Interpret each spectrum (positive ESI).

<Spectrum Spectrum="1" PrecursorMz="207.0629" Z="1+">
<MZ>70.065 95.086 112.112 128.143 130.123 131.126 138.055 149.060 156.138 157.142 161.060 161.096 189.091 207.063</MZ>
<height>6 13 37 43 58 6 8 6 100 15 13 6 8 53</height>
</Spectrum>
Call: Ion formula C9H12NaO4+; adduct and structure open. This scan alone may not settle the call. Some main peaks are unassigned, so the spectrum may be mixed. tR 113 s.

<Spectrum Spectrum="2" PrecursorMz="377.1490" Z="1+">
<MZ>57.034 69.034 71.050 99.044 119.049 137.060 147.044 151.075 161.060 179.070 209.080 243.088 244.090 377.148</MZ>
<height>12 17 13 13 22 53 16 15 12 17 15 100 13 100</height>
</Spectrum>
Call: Ranked ion formulas (unconfirmed): C22H21N2O4+, score 0.45. Low-mass fragments fit 57.034 C3H5O+. tR 122 s.

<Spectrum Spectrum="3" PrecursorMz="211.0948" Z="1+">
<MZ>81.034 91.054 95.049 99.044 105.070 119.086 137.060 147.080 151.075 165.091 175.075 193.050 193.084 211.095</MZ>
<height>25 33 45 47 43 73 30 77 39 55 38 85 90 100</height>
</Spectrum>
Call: Mass differences fit H2O to 193.084. Low-mass fragments fit 119.086 C9H11+, 105.070 C8H9+, 91.054 C7H7+. Possible markers: 91.054 (benzyl or tropylium). tR 117 s.

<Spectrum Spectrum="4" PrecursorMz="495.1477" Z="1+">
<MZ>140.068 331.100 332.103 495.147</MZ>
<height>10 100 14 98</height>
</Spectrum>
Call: [M+Na]+ of C21H28O12; a weak lead is CC1OC(OCC2OC(OC(=O)C=Cc3ccc(O)cc3)C(O)C(O)C2O)C(O)C(O)C1O or something close to it. tR 114 s.
Candidates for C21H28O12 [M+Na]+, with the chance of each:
  CC1OC(OCC2OC(OC(=O)C=Cc3ccc(O)cc3)C(O)C(O)C2O)C(O)C(O)C1O (0.31)
  not listed (0.69)

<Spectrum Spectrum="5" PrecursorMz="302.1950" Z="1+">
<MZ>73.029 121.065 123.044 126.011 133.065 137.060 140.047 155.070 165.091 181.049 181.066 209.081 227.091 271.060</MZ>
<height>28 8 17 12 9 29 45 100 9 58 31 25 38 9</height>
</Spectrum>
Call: C15H28NO5+; most likely C15H24O5 as [M+NH4]+. No structure assigned. tR 118 s.
Assigned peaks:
  165.091 C10H13O2+
  155.070 C8H11O3+
  137.060 C8H9O2+
  133.065 C9H9O+
  123.044 C7H7O2+
  121.065 C8H9O+
  73.029 C3H5O2+

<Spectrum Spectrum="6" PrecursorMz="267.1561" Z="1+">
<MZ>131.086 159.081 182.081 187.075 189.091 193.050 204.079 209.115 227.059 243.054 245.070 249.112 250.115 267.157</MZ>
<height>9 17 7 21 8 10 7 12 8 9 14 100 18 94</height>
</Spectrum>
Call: Unassigned. tR 123 s.

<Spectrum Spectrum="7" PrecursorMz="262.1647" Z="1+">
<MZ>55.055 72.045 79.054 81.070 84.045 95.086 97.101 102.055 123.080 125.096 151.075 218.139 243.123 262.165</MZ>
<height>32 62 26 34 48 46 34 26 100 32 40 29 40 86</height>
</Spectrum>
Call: Ion formula probably C12H24NO5+. tR 121 s.
Assigned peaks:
  262.165 precursor
  218.139 C10H20NO4+ loss of C2H4O
  151.075 C9H11O2+
  125.096 C8H13O+
  123.080 C8H11O+
  102.055 C4H8NO2+
  97.101 C7H13+
  95.086 C7H11+
  84.045 C4H6NO+
  81.070 C6H9+
  79.054 C6H7+
  72.045 C3H6NO+
  55.055 C4H7+

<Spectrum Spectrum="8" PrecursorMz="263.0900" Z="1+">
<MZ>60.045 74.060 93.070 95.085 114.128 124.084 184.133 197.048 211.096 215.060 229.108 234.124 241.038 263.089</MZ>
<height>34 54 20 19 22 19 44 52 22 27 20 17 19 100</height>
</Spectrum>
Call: Ion formula C12H16NaO5+; adduct and structure open. Another ion of the same compound would help confirm this. tR 110 s.

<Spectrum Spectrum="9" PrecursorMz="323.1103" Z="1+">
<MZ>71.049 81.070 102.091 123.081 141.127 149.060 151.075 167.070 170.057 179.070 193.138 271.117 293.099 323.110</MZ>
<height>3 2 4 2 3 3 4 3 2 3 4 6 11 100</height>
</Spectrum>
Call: Ion formula probably C14H20NaO7+. Another ion of the same compound would help confirm this. tR 117 s.
Assigned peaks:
  323.110 precursor
  293.099 C13H18NaO6+ loss of CH2O
  179.070 C10H11O3+
  167.070 C9H11O3+
  151.075 C9H11O2+
  149.060 C9H9O2+
  141.127 C9H17O+
  123.081 C8H11O+
  81.070 C6H9+
  71.049 C4H7O+

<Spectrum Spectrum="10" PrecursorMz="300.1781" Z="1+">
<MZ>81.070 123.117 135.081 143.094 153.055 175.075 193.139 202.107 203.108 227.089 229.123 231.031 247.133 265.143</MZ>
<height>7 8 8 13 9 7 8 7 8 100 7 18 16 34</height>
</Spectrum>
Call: Ion formula probably C15H26NO5+. This scan alone may not settle the call. tR 121 s.

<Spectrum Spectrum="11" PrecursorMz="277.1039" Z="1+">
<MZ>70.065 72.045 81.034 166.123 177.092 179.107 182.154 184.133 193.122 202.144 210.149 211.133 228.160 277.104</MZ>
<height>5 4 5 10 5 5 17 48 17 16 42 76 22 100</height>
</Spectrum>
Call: Low-mass fragments fit 72.045 C3H6NO+, 70.065 C4H8N+. tR 116 s.

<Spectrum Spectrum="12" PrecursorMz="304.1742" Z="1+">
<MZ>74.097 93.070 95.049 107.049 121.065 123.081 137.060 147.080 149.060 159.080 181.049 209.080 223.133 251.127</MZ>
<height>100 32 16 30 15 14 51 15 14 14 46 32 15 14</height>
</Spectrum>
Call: Low-mass fragments fit 93.070 C7H9+, 74.097 C4H12N+. tR 111 s.

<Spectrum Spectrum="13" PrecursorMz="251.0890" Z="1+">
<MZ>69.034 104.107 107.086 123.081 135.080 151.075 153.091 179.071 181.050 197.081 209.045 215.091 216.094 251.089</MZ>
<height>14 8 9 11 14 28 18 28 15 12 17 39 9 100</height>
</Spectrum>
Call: C11H16NaO5+; most likely C11H16O5 as [M+Na]+. No structure assigned. This scan alone may not settle the call. tR 112 s.
Assigned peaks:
  251.089 precursor
  215.091 C10H15O5+ loss of CHNa
  197.081 C10H13O4+ loss of CH3NaO
  181.050 C9H9O4+ loss of C2H7NaO
  179.071 C10H11O3+ loss of CH5NaO2
  153.091 C9H13O2+ loss of C2H3NaO3
  151.075 C9H11O2+
  135.080 C9H11O+
  123.081 C8H11O+
  107.086 C8H11+
  69.034 C4H5O+

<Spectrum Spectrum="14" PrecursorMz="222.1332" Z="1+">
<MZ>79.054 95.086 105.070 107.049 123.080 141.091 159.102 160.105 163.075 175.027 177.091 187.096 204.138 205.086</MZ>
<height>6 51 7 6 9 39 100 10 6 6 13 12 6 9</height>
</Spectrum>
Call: C9H20NO5+; most likely C9H16O5 as [M+NH4]+. No structure assigned. tR 120 s.
Assigned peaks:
  187.096 C9H15O4+ loss of H2O + NH3
  159.102 C8H15O3+ loss of CH5NO2
  141.091 C8H13O2+ loss of CH7NO3
  123.080 C8H11O+ loss of CH9NO4
  107.049 C7H7O+
  105.070 C8H9+
  95.086 C7H11+
  79.054 C6H7+

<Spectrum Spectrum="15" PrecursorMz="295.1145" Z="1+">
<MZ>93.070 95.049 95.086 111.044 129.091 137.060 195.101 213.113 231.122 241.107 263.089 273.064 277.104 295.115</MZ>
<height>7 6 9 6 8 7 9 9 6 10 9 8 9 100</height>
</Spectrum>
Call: Ion formula probably C13H20NaO6+. tR 114 s.
Assigned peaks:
  295.115 precursor
  277.104 C13H18NaO5+ loss of H2O
  263.089 C12H16NaO5+ loss of CH4O
  241.107 C12H17O5+ loss of CH3NaO
  231.122 C11H19O5+ loss of C2HNaO
  213.113 C11H17O4+ loss of C2H3NaO2
  195.101 C11H15O3+
  137.060 C8H9O2+
  129.091 C7H13O2+
  111.044 C6H7O2+
  95.086 C7H11+
  95.049 C6H7O+
  93.070 C7H9+

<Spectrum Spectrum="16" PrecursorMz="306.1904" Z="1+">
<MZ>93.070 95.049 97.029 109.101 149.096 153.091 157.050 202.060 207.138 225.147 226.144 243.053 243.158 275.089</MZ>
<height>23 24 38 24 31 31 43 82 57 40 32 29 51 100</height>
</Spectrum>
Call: Ion formula probably C14H28NO6+. This scan alone may not settle the call. tR 122 s.
Assigned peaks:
  243.158 C13H23O4+ loss of CH5NO2
  226.144 C12H20NO3+ loss of C2H8O3
  225.147 C13H21O3+ loss of CH7NO3
  207.138 C13H19O2+ loss of CH9NO4
  157.050 C7H9O4+
  153.091 C9H13O2+
  149.096 C10H13O+
  109.101 C8H13+
  97.029 C5H5O2+
  95.049 C6H7O+
  93.070 C7H9+

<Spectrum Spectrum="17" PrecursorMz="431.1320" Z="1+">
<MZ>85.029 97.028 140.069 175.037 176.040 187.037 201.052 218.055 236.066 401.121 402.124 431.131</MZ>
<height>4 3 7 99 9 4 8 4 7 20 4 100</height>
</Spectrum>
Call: C20H24NaO9+; most likely C20H24O9 as [M+Na]+. No structure assigned. tR 113 s.
Assigned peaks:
  431.131 precursor
  401.121 C19H22NaO8+ loss of CH2O
  201.052 C10H10NaO3+
  175.037 C8H8NaO3+
Candidates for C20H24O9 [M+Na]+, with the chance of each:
  COc1cc(C(=O)C(CO)Oc2ccc(C(O)C(O)CO)cc2OC)ccc1O (in silico) (0.15)
  not listed (0.85)

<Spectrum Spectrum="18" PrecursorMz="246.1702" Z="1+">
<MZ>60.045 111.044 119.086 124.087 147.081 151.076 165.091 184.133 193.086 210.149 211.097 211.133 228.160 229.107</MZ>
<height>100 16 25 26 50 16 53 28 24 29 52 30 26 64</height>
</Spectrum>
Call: Ion formula probably C12H24NO4+. tR 113 s.
Assigned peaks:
  228.160 C12H22NO3+ loss of H2O
  211.133 C12H19O3+ loss of H2O + NH3
  210.149 C12H20NO2+ loss of 2 H2O
  184.133 C10H18NO2+ loss of C2H6O2
  165.091 C10H13O2+ loss of C2H11NO2
  151.076 C9H11O2+ loss of C3H13NO2
  147.081 C10H11O+ loss of C2H13NO3
  119.086 C9H11+
  111.044 C6H7O2+
  60.045 C2H6NO+

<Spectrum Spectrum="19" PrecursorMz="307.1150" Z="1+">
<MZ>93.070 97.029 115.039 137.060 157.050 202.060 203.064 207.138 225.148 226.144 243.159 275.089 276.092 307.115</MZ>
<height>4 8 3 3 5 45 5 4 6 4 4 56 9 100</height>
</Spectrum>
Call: C14H20NaO6+; most likely C14H20O6 as [M+Na]+. No structure assigned. tR 123 s.
Assigned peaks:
  307.115 precursor
  275.089 C13H16NaO5+ loss of CH4O
  157.050 C7H9O4+
  137.060 C8H9O2+
  115.039 C5H7O3+
  97.029 C5H5O2+
  93.070 C7H9+

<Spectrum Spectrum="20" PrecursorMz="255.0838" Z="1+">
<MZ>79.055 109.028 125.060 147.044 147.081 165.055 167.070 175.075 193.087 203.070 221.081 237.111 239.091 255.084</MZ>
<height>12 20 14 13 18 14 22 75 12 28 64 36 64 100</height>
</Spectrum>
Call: Ion formula probably C10H16NaO6+. Another ion of the same compound would help confirm this. tR 114 s.

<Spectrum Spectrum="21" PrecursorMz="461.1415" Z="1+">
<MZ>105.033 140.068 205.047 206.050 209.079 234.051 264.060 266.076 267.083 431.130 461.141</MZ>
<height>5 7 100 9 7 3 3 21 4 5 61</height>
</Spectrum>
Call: C21H26NaO10+; most likely C21H26O10 as [M+Na]+. No structure assigned. tR 121 s.
Assigned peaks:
  461.141 precursor
  431.130 C20H24NaO9+ loss of CH2O
  209.079 C9H14NaO4+
  205.047 C9H10NaO4+
  105.033 C7H5O+
Candidates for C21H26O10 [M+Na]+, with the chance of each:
  COc1cc(C(=O)C(CO)Oc2c(OC)cc(C(O)C(O)CO)cc2OC)ccc1O (in silico) (0.23)
  not listed (0.77)

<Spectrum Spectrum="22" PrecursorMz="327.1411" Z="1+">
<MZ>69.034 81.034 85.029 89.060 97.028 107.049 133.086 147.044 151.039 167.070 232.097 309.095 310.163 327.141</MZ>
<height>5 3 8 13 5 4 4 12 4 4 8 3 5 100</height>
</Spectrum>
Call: Low-mass fragments fit 89.060 C4H9O2+, 85.029 C4H5O2+. Possible markers: 89.060 (polyethylene glycol unit). tR 115 s.

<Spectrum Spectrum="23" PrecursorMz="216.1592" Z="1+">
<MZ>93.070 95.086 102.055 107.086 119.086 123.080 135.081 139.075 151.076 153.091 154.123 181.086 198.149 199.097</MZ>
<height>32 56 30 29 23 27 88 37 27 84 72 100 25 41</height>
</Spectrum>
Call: Ion formula C11H22NO3+; adduct and structure open. tR 119 s.
Assigned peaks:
  198.149 C11H20NO2+ loss of H2O
  154.123 C9H16NO+ loss of C2H6O2
  153.091 C9H13O2+ loss of C2H9NO
  139.075 C8H11O2+ loss of C3H11NO
  135.081 C9H11O+ loss of C2H11NO2
  123.080 C8H11O+ loss of C3H11NO2
  119.086 C9H11+ loss of C2H11NO3
  107.086 C8H11+
  95.086 C7H11+
  93.070 C7H9+

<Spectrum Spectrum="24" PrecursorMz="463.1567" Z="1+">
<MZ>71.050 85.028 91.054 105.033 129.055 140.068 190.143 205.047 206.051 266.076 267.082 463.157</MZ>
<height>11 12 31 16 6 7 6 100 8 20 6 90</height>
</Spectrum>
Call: C21H28NaO10+; most likely C21H28O10 as [M+Na]+. No structure assigned. This scan alone may not settle the call. tR 116 s.
Assigned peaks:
  463.157 precursor
  205.047 C9H10NaO4+
  129.055 C6H9O3+
  105.033 C7H5O+
  91.054 C7H7+
  85.028 C4H5O2+
  71.050 C4H7O+
Candidates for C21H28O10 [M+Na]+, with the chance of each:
  COc1cc(C(O)C(CO)Oc2c(OC)cc(C(O)C(O)CO)cc2OC)ccc1O (0.17)
  not listed (0.83)

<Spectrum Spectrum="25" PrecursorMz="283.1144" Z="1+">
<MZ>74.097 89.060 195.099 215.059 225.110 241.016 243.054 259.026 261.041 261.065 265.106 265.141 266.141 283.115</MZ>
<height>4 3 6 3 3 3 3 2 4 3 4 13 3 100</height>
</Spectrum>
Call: Ion formula probably C12H20NaO6+. tR 123 s.

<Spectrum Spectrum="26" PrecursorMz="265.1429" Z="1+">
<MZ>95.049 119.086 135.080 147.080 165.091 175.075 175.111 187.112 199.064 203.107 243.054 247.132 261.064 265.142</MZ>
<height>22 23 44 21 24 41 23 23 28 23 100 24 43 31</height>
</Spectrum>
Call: Ion formula C15H21O4+; adduct and structure open. This scan alone may not settle the call. tR 121 s.
Assigned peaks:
  265.142 precursor
  247.132 C15H19O3+ loss of H2O
  203.107 C13H15O2+ loss of C2H6O2
  187.112 C13H15O+ loss of C2H6O3
  175.111 C12H15O+ loss of C3H6O3
  175.075 C11H11O2+ loss of C4H10O2
  165.091 C10H13O2+
  147.080 C10H11O+
  135.080 C9H11O+
  119.086 C9H11+
  95.049 C6H7O+

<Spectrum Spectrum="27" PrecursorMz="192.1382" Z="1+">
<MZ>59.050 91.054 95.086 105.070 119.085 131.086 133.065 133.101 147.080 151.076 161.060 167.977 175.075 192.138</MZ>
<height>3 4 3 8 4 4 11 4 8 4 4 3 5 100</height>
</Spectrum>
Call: C12H18NO+; most likely C12H17NO as [M+H]+. No structure assigned. tR 119 s.
Assigned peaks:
  192.138 precursor
  147.080 C10H11O+ loss of C2H7N
  133.065 C9H9O+ loss of C3H9N
  131.086 C10H11+ loss of C2H7NO
  119.085 C9H11+ loss of C3H7NO
  105.070 C8H9+ loss of C4H9NO
  95.086 C7H11+ loss of C5H7NO
  91.054 C7H7+
  59.050 C3H7O+
Candidates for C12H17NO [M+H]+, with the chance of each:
  CC(N)C1c2occc2CCC12CC2 (0.06)
  NCCC1c2occc2CCC12CC2 (0.04)
  not listed (0.90)

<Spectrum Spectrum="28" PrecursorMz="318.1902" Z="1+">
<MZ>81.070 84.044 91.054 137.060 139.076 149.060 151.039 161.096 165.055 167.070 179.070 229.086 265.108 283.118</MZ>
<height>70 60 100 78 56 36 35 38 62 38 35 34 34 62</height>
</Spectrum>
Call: Tentatively the lipid CAR 8:1;O2 (C15H27NO6, [M+H]+). This scan alone may not settle the call. tR 117 s.
Assigned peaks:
  167.070 C9H11O3+
  165.055 C9H9O3+
  161.096 C11H13O+
  151.039 C8H7O3+
  149.060 C9H9O2+
  139.076 C8H11O2+
  137.060 C8H9O2+
  91.054 C7H7+
  84.044 C4H6NO+
  81.070 C6H9+

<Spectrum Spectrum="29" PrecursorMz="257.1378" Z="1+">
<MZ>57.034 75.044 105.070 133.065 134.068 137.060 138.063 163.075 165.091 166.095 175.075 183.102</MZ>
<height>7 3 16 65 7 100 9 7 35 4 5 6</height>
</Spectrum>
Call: [M+H]+ of C13H20O5; best candidate, uncertain: 2-[4-(3-Hydroxypropyl)-2-methoxyphenoxy]-1,3-propanediol, COc1cc(CCCO)ccc1OC(CO)CO. Likely class: Phenol ethers. tR 118 s.
Assigned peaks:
  183.102 C10H15O3+ loss of C3H6O2
  175.075 C11H11O2+ loss of C2H10O3
  165.091 C10H13O2+ loss of C3H8O3
  163.075 C10H11O2+ loss of C3H10O3
  137.060 C8H9O2+
  133.065 C9H9O+
  105.070 C8H9+
  57.034 C3H5O+
Candidates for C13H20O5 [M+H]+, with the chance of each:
  2-[4-(3-Hydroxypropyl)-2-methoxyphenoxy]-1,3-propanediol, COc1cc(CCCO)ccc1OC(CO)CO (0.65)
  not listed (0.35)

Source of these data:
Species: Mus musculus
Mass spectrometer: Q Exactive
Study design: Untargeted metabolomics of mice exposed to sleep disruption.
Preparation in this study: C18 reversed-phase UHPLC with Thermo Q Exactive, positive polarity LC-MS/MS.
Strain: C57BL/6N
Treatment: sleep disruption (group not specified)
Method: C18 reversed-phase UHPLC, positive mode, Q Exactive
Project: ONR MouseStudy
MassIVE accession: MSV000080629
